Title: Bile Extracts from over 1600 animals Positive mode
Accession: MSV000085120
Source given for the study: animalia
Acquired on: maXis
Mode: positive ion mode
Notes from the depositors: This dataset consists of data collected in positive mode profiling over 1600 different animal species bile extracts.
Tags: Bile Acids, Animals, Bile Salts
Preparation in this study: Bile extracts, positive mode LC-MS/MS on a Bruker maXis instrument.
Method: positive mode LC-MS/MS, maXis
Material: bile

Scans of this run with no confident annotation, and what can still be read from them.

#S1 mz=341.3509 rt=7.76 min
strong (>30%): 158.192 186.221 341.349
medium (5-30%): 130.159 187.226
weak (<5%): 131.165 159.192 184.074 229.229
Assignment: [M+H]+ of C21H44N2O; probably 1-dodecyl-3-octylurea, CCCCCCCCCCCCNC(=O)NCCCCCCCC or a near isomer. Class: Organic carbonic acids and derivatives.
Peak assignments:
m/z 341.349 C21H45N2O+ precursor
m/z 229.229 C13H29N2O+
m/z 186.221 C12H28N+
m/z 158.192 C10H24N+
m/z 130.159 C8H20N+
Chance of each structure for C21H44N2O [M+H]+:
1-dodecyl-3-octylurea, CCCCCCCCCCCCNC(=O)NCCCCCCCC 0.73
1-dodecyl-3-(2,2,3,3-tetramethylbutyl)urea, CCCCCCCCCCCCNC(=O)NCC(C)(C)C(C)(C)C 0.03
something else 0.24

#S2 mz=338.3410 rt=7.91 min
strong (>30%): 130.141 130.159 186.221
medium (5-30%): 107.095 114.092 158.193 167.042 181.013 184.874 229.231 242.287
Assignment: Ion formula probably C22H44NO+.
Peak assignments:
m/z 186.221 C12H28N+
m/z 130.159 C8H20N+
m/z 114.092 C6H12NO+

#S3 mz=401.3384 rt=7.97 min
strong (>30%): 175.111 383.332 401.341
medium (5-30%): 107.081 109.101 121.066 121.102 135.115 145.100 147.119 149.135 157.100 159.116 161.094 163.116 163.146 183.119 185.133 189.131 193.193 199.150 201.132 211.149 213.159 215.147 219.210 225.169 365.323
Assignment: C27H45O2+; most likely C27H44O2 as [M+H]+. No structure assigned. Class: Steroids and steroid derivatives.
Peak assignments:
m/z 401.341 C27H45O2+ precursor
m/z 383.332 C27H43O+
m/z 219.210 C16H27+
m/z 211.149 C16H19+
m/z 193.193 C14H25+
m/z 185.133 C14H17+
m/z 175.111 C12H15O+
m/z 163.146 C12H19+
m/z 159.116 C12H15+
m/z 157.100 C12H13+
m/z 145.100 C11H13+
m/z 135.115 C10H15+
m/z 121.102 C9H13+
m/z 121.066 C8H9O+
m/z 109.101 C8H13+
Chance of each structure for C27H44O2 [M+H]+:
7-Oxocholesterol, CC(C)CCCC(C)C1CCC2C3C(=O)C=C4CC(O)CCC4(C)C3CCC12C 0.30
CC(C)CCCC(C)C1CCC2C3CCC45OC4C(=O)CCC5(C)C3CCC12C 0.12
alfacalcidol, C=C1C(=CC=C2CCCC3(C)C2CCC3C(C)CCCC(C)C)CC(O)CC1O 0.06
something else 0.52

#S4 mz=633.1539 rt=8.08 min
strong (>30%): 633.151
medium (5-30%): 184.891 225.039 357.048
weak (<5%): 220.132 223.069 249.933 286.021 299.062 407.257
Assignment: Likely siloxane background ion. A better scan would help confirm this.

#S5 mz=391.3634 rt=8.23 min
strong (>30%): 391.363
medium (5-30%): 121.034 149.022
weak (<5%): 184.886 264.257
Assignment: Composition C23H48N2NaO+; not identified further. This ion alone may not settle the call.

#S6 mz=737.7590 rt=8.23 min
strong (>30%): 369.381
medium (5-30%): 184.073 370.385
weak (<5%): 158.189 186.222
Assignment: Ion formula probably C46H97N4O2+.
Peak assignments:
m/z 369.381 C23H49N2O+
m/z 186.222 C12H28N+
m/z 158.189 C10H24N+

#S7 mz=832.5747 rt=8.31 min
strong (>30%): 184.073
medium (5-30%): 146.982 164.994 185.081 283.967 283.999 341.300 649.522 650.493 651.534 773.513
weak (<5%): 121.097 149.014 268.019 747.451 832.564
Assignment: C48H83NO8P+; most likely C48H82NO8P as [M+H]+. No structure assigned. Class: Glycerophospholipids. A better scan would help confirm this.
Peak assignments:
m/z 773.513 C45H74O8P+
m/z 268.019 C7H11NO8P+
m/z 185.081 C9H13O4+
m/z 184.073 C5H15NO4P+
m/z 164.994 C4H6O5P+

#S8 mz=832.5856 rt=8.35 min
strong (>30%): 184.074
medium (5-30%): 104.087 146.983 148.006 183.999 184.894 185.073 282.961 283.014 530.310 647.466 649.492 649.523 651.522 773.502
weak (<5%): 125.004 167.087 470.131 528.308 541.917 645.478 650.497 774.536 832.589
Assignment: Probably PC 40:7, C48H82NO8P, as [M+H]+.
Peak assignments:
m/z 832.589 C48H83NO8P+ precursor
m/z 774.536 C45H77NO7P+
m/z 649.523 C43H69O4+
m/z 647.466 C35H68O8P+
m/z 528.308 C27H47NO7P+
m/z 283.014 C15H8O4P+
m/z 183.999 C3H7NO6P+
m/z 146.983 C4H4O4P+

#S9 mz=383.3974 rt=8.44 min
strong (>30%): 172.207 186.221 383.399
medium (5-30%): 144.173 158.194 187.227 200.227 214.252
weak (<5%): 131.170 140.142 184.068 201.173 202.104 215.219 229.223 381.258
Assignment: Ion formula probably C24H51N2O+.
Peak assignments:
m/z 383.399 C24H51N2O+ precursor
m/z 214.252 C14H32N+
m/z 186.221 C12H28N+
m/z 172.207 C11H26N+
m/z 144.173 C9H22N+
m/z 140.142 C9H18N+

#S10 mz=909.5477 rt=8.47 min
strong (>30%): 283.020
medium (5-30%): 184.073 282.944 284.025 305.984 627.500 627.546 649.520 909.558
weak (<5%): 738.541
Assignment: Probably PI 38:4, C47H83O13P, as [M+Na]+.
Peak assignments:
m/z 282.944 C4H5NaO11P+

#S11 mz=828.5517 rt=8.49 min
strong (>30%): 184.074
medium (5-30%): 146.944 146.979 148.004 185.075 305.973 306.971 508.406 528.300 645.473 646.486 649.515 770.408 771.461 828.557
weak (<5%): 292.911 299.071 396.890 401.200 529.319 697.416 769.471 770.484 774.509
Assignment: Ion formula probably C48H79NO8P+.
Peak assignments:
m/z 828.557 C48H79NO8P+ precursor
m/z 774.509 C44H73NO8P+
m/z 697.416 C41H62O7P+
m/z 299.071 C20H11O3+

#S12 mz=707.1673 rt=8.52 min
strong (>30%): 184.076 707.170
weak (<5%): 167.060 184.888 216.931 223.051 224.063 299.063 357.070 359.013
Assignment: Likely siloxane background ion. A better scan would help confirm this.

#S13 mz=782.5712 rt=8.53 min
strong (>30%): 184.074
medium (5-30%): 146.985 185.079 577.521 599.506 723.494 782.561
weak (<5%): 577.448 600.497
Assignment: Composition C42H82NNaO8P+; not identified further. Class: Glycerophospholipids. A better scan would help confirm this.
Peak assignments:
m/z 782.561 C42H82NNaO8P+ precursor
m/z 723.494 C39H73NaO8P+
m/z 600.497 C36H67NNaO4+
m/z 599.506 C39H67O4+
m/z 146.985 C4H4O4P+

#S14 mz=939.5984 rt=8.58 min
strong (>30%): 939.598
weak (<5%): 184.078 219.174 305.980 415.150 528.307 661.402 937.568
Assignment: Ion formula probably C51H88O13P+. A better scan would help confirm this.
Peak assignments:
m/z 939.598 C51H88O13P+ precursor
m/z 661.402 C34H62O10P+
m/z 219.174 C15H23O+

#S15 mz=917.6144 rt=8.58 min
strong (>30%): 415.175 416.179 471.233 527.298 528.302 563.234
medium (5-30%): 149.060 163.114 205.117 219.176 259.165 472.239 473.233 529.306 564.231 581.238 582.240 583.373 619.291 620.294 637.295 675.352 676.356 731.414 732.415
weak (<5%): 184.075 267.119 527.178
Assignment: [M+H]+ of C56H84O10; best candidate, uncertain: CC(C)(C)c1cc(CCC(=O)OCC(CO)(COC(=O)CCc2cc(C(C)(C)C)c(O)c(C(C)(C)C)c2)COC(=O)CCc2cc(C(C)(C)C)c(O)c(C(C)(C)C)c2)cc(C(C)(C)C)c1O. A better scan would help confirm this.
Peak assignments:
m/z 731.414 C44H59O9+
m/z 675.352 C40H51O9+
m/z 637.295 C36H45O10+
m/z 619.291 C36H43O9+
m/z 583.373 C39H51O4+
m/z 581.238 C32H37O10+
m/z 527.298 C31H43O7+
m/z 415.175 C23H27O7+
m/z 149.060 C9H9O2+
Chance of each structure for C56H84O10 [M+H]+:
CC(C)(C)c1cc(CCC(=O)OCC(CO)(COC(=O)CCc2cc(C(C)(C)C)c(O)c(C(C)(C)C)c2)COC(=O)CCc2cc(C(C)(C)C)c(O)c(C(C)(C)C)c2)cc(C(C)(C)C)c1O 0.68
something else 0.32

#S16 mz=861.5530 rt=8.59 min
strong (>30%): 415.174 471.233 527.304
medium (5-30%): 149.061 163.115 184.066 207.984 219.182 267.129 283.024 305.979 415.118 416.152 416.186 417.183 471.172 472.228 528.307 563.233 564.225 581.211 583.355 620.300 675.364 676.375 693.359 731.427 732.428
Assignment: Ion formula probably C46H83KN2O8P+. This ion alone may not settle the call.
Peak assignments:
m/z 693.359 C34H59KN2O8P+
m/z 676.375 C35H60KNO7P+
m/z 563.233 C26H41KN2O7P+

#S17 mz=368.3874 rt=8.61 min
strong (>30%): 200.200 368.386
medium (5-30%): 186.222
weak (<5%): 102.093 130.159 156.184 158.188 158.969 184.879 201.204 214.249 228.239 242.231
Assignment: [M+H]+ of C24H49NO; a weak lead is N-dodecyldodecanamide, CCCCCCCCCCCCNC(=O)CCCCCCCCCCC or something close to it. Class: Fatty Acyls.
Peak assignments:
m/z 368.386 C24H50NO+ precursor
m/z 200.200 C12H26NO+
m/z 186.222 C12H28N+
m/z 130.159 C8H20N+
m/z 102.093 C5H12NO+
Chance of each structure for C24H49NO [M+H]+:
N-dodecyldodecanamide, CCCCCCCCCCCCNC(=O)CCCCCCCCCCC 0.63
something else 0.37

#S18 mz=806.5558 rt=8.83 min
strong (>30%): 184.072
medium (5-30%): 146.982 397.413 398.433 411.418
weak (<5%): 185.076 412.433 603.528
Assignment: A weak lead: PC 38:7, C46H78NO8P, [M+H]+. What was isolated is the M+2 isotope of that ion.

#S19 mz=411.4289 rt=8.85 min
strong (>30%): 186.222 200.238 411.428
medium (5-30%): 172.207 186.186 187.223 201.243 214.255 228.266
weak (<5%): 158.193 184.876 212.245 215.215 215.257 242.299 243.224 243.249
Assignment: Ranked ion formulas (unconfirmed): C26H55N2O+ (50% of fragment height). Fragments with one fitting formula: 172.207 C11H26N+.
